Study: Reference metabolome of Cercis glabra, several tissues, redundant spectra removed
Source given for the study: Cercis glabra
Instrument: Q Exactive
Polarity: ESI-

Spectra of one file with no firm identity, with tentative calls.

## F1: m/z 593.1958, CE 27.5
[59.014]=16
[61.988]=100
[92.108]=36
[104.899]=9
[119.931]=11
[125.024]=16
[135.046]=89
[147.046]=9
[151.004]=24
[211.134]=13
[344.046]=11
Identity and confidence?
By mass alone: 125.024 C6H5O3-, 59.014 C2H3O2-.

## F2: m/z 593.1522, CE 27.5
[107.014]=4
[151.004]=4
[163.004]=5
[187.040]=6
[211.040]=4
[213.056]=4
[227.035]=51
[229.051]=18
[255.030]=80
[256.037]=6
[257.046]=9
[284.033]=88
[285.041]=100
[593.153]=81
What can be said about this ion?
Tentatively kaempferol-3-O-rutinoside, CC1OC(OCC2OC(Oc3c(-c4ccc(O)cc4)oc4cc(O)cc(O)c4c3=O)C(O)C(O)C2O)C(O)C(O)C1O or a related isomer (C27H30O15, [M-H]-). Class: Flavonoids.
Chance of each structure for C27H30O15 [M-H]-: kaempferol-3-O-rutinoside, CC1OC(OCC2OC(Oc3c(-c4ccc(O)cc4)oc4cc(O)cc(O)c4c3=O)C(O)C(O)C2O)C(O)C(O)C1O 0.67 | Kaempferol-3-O-glucoside-3''-rhamnoside, CC1OC(OC2C(O)C(CO)OC(Oc3c(-c4ccc(O)cc4)oc4cc(O)cc(O)c4c3=O)C2O)C(O)C(O)C1O 0.03 | Kaempferol-7-O-neohesperidoside, CC1OC(OC2C(Oc3c(-c4ccc(O)cc4)oc4cc(O)cc(O)c4c3=O)OC(CO)C(O)C2O)C(O)C(O)C1O 0.03 | something else 0.27
Assigned peaks: 187.040 C11H7O3- | 211.040 C13H7O3- | 213.056 C13H9O3- | 227.035 C13H7O4- | 229.051 C13H9O4- | 257.046 C14H9O5- | 284.033 C15H8O6-• | 285.041 C15H9O6- | 593.153 precursor

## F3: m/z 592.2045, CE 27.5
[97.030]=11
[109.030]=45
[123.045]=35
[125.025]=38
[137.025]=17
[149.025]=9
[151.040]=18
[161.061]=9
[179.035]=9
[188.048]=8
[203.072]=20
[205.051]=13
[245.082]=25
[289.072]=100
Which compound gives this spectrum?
Formula candidates: C28H34NO13- 0.67. The first would be C28H35NO13 as [M-H]-. Under C28H34NO13-: assigned ions: 289.072 C15H13O6-, 245.082 C14H13O4-, 205.051 C11H9O4-, 203.072 C12H11O3-, 179.035 C9H7O4-, 161.061 C10H9O2-, 151.040 C8H7O3-, 149.025 C8H5O3-, 137.025 C7H5O3-, 125.025 C6H5O3-, 123.045 C7H7O2-, 109.030 C6H5O2-, 97.030 C5H5O2-.

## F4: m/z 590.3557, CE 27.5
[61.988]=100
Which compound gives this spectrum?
Formula candidates: C29H52NO11- 0.46.

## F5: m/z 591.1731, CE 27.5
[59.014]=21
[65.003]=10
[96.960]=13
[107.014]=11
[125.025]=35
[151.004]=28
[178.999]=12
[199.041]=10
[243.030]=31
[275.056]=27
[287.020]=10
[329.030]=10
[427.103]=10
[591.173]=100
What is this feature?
Best ion formula, uncertain: C28H31O14-.
Assigned peaks: 59.014 C2H3O2- | 65.003 C4HO- | 125.025 C6H5O3- | 199.041 C12H7O3- | 243.030 C13H7O5- | 275.056 C14H11O6- | 329.030 C16H9O8- | 427.103 C22H19O9- loss of C6H12O5 | 591.173 precursor

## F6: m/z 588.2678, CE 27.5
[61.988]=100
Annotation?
Formula candidates: C27H42NO13- 0.48.

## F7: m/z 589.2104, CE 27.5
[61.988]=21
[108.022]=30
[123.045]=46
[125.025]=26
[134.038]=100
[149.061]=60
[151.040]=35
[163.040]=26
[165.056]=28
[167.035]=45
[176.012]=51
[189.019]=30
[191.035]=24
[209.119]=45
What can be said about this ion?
By mass alone: 125.025 C6H5O3-, 123.045 C7H7O2-.

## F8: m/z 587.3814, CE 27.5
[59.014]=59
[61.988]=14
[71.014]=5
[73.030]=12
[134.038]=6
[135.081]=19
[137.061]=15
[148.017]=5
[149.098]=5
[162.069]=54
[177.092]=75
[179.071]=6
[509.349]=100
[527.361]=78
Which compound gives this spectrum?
Formula candidates: C31H55O10- 0.37. Neutral losses: C2H4O2 to 527.361. By mass alone: 73.030 C3H5O2-, 59.014 C2H3O2-.
